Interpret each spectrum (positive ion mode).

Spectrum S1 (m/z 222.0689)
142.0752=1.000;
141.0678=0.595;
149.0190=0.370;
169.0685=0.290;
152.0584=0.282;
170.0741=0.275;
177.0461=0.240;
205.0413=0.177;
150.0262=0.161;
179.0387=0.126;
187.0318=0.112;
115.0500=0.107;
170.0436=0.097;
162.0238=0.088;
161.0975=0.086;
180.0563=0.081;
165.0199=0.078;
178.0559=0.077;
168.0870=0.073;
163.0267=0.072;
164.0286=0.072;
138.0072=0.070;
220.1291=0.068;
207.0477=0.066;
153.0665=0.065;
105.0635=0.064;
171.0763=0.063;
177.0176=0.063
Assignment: Ion formula C12H13ClNO+; adduct and structure open. This scan alone may not settle the call. Much of the strong signal is not assigned to this ion. Eluted at 1.2 min.

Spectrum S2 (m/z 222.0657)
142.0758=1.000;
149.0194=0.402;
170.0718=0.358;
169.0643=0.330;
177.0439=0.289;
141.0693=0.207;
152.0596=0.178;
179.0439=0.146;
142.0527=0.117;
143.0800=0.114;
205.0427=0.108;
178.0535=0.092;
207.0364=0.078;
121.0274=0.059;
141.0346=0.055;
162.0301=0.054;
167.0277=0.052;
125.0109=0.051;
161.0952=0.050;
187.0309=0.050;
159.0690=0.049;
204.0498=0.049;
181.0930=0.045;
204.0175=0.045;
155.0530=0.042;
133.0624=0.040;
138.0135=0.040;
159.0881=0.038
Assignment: Ion C12H13ClNO+, likely [M+H]+ of C12H12ClNO; structure open. Eluted at 0.1 min.
Possible structures for C12H12ClNO [M+H]+ (probability): Dehydronorketamine, NC1(c2ccccc2Cl)CCC=CC1=O: 0.19 | not listed: 0.81

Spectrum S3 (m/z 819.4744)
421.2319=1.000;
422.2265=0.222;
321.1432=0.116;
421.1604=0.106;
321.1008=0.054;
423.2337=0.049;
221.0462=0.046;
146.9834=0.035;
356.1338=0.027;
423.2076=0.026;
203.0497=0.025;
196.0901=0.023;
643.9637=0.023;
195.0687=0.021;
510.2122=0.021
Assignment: Ion formula C36H78NaO14P2+; adduct and structure open. This scan alone may not settle the call. Eluted at 1.7 min.

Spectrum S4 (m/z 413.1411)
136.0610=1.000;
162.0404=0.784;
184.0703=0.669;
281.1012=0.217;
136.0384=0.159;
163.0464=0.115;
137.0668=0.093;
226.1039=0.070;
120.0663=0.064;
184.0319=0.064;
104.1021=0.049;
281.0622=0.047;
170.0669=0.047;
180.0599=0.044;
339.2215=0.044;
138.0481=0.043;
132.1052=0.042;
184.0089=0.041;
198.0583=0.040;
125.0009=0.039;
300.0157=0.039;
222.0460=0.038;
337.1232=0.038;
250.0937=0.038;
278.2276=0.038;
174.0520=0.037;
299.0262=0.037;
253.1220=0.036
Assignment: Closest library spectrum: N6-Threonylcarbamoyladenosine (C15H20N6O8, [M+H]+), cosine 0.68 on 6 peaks; too weak to name it. Eluted at 2.3 min.

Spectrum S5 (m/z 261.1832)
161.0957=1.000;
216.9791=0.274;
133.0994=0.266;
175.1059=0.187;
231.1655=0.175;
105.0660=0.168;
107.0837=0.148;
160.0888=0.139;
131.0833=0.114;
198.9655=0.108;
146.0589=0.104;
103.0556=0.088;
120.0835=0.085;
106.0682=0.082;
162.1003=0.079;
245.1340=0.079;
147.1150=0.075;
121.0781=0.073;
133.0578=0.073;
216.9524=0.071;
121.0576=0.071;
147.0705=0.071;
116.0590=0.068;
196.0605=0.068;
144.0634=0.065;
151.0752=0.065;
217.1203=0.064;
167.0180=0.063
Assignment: Ion C17H25O2+, likely [M+H]+ of C17H24O2; structure open. Eluted at 2.4 min.

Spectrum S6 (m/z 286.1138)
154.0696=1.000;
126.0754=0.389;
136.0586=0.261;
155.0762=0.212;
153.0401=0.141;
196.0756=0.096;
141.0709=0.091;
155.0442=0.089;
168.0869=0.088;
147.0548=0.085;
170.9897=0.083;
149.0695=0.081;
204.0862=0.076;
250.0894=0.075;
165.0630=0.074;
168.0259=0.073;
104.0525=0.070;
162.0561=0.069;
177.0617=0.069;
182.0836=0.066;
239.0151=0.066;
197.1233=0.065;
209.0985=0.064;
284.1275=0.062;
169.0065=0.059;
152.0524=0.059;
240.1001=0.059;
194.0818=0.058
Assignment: Ion formula probably C10H16N5O5+. This ion alone may not settle the call. Eluted at 0.4 min.

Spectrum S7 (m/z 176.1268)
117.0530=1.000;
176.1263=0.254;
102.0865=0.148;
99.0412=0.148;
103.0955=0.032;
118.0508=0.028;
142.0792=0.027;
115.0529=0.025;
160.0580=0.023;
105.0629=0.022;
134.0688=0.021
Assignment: Ion formula probably C8H18NO3+. This scan alone may not settle the call. Eluted at 0.3 min.

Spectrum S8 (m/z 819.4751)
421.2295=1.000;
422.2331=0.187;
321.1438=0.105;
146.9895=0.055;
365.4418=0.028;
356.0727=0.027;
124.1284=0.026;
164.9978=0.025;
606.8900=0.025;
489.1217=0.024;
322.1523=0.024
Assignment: Ion formula probably C36H78NaO14P2+. Eluted at 0.2 min.

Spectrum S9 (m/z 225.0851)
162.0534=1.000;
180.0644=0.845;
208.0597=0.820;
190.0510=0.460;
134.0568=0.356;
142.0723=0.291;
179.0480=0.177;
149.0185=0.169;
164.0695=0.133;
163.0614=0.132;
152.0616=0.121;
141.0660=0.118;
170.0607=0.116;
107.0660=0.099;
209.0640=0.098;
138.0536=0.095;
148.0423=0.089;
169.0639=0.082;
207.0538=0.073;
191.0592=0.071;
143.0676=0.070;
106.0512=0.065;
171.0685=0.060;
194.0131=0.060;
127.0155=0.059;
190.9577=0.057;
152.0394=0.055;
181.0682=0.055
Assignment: Ion C10H13N2O4+, likely [M+H]+ of C10H12N2O4; structure open. Eluted at 2.2 min.

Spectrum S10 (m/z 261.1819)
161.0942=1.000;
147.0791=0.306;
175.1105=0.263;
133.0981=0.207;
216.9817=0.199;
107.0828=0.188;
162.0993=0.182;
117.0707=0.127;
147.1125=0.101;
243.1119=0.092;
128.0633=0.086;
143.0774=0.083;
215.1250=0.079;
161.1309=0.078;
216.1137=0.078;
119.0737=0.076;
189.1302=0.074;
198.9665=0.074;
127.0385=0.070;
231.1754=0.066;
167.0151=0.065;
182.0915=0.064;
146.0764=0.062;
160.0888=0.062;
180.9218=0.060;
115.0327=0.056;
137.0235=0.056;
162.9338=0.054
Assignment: Ion formula probably C17H25O2+. This scan alone may not settle the call. Eluted at 0.8 min.

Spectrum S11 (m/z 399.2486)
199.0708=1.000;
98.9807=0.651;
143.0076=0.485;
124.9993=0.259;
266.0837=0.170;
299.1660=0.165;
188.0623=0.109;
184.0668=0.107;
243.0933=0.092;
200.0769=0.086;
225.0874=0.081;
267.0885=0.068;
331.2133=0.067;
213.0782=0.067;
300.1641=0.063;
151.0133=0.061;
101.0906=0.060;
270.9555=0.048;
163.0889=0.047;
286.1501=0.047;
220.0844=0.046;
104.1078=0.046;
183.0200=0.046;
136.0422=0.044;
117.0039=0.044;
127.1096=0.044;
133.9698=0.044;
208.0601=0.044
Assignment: [M+H]+ of C18H39O7P; best candidate, uncertain: Tri(butoxyethyl)phosphate, CCCCOCCOP(=O)(OCCOCCCC)OCCOCCCC. Much of the strong signal is not assigned to this ion. Eluted at 2.1 min.

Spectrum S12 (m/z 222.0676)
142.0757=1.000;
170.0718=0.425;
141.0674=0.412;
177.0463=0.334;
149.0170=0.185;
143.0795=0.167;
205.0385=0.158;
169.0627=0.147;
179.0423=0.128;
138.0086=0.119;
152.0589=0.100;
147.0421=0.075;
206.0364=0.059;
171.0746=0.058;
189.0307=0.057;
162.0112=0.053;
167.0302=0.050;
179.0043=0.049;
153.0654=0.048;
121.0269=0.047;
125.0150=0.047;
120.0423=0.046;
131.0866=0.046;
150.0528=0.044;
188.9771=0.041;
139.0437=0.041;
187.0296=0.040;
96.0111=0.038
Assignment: Ion C12H13ClNO+, likely [M+H]+ of C12H12ClNO; structure open. Eluted at 2.3 min.
Possible structures for C12H12ClNO [M+H]+ (probability): Dehydronorketamine, NC1(c2ccccc2Cl)CCC=CC1=O: 0.19 | not listed: 0.81

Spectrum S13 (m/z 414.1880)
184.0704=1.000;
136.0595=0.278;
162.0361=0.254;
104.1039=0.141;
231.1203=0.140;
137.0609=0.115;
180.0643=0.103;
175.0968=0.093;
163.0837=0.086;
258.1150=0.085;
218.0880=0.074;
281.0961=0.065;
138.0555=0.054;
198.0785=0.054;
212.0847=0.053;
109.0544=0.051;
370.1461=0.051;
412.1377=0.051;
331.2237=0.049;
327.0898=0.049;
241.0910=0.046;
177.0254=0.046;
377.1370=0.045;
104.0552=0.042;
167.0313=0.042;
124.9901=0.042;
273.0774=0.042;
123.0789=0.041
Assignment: A weak lead: LPC 8:1;O2, C16H32NO9P, [M+H]+. This scan alone may not settle the call. Eluted at 2.4 min.

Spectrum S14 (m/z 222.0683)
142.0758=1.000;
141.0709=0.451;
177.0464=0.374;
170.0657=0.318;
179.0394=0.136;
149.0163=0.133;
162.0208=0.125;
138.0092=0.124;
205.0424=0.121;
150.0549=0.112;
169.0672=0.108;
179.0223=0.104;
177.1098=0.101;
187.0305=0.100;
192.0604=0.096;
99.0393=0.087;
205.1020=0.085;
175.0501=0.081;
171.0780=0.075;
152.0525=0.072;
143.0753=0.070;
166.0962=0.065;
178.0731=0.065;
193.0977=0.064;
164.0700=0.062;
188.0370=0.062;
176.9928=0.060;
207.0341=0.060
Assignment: Ion formula probably C12H13ClNO+. Eluted at 0.7 min.
Possible structures for C12H12ClNO [M+H]+ (probability): Dehydronorketamine, NC1(c2ccccc2Cl)CCC=CC1=O: 0.47 | not listed: 0.53

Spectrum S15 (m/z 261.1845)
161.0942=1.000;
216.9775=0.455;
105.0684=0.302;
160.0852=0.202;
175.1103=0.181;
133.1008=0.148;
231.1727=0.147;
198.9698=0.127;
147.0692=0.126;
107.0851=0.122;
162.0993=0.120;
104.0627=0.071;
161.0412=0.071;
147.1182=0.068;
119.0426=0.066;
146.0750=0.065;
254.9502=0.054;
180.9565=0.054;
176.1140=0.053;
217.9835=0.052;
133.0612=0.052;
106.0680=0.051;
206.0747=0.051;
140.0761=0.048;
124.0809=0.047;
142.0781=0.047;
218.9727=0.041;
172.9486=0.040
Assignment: Ion C17H25O2+, likely [M+H]+ of C17H24O2; structure open. Eluted at 1.9 min.

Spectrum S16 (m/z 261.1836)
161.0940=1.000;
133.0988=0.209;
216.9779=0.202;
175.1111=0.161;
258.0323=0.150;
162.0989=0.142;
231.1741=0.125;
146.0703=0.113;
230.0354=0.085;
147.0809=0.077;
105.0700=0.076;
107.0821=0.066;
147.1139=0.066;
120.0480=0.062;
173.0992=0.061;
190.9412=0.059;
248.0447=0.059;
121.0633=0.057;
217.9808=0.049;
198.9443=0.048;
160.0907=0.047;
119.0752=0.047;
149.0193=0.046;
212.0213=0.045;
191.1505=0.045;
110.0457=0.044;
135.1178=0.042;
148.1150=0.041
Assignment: Ion formula probably C17H25O2+. Eluted at 1.4 min.

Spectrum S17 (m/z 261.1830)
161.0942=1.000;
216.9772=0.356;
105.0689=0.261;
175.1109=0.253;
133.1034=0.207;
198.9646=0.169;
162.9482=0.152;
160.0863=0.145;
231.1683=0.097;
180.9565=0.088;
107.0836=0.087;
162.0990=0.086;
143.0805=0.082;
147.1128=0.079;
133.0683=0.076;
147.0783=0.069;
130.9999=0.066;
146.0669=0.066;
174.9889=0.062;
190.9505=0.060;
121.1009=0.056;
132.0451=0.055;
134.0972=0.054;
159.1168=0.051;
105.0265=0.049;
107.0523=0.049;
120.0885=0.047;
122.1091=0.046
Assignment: Ion formula probably C17H25O2+. This scan alone may not settle the call. Eluted at 0.1 min.
Possible structures (probability): CC1(CO)CCCC2(C)C3CCC(=O)C=C3C(O)CC12 as [M+H-H2O]+: 0.16 | CC1(CO)CCCC2(C)C3CCC(=O)C=C3C=CC12 as [M+H]+: 0.09 | CC1(CO)CCCC2(C)C3=CC(=O)CCC3=CCC12 as [M+H]+: 0.06 | not listed: 0.69

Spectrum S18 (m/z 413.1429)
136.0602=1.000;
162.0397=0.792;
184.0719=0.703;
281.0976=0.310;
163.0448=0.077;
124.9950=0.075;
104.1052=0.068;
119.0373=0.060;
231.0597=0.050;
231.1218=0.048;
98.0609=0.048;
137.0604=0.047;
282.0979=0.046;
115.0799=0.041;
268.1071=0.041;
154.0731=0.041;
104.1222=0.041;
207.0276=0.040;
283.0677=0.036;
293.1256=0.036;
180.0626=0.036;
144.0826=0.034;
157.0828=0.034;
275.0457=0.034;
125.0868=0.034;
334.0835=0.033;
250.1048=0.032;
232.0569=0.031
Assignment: Likely metal adduct ion. Eluted at 2.3 min.

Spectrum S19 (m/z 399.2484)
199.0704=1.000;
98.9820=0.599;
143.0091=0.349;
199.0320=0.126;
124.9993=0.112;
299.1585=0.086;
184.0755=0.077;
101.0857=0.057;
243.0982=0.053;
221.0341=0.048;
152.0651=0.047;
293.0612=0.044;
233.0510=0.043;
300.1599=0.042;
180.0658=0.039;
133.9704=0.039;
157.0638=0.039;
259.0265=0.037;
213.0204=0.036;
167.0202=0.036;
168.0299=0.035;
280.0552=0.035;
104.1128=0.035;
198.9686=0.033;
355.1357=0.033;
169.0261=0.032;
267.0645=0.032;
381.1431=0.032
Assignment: [M+H]+ of C18H39O7P; best candidate, uncertain: Tri(butoxyethyl)phosphate, CCCCOCCOP(=O)(OCCOCCCC)OCCOCCCC. Likely class: Organic phosphoric acids and derivatives. Eluted at 1.6 min.
Possible structures for C18H39O7P [M+H]+ (probability): Tri(butoxyethyl)phosphate, CCCCOCCOP(=O)(OCCOCCCC)OCCOCCCC: 0.62 | tris[1-(2-methylpropoxy)ethyl] phosphate, CC(C)COC(C)OP(=O)(OC(C)OCC(C)C)OC(C)OCC(C)C: 0.08 | not listed: 0.30

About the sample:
Source given for the study: animalia
Mass spectrometer: maXis
Preparation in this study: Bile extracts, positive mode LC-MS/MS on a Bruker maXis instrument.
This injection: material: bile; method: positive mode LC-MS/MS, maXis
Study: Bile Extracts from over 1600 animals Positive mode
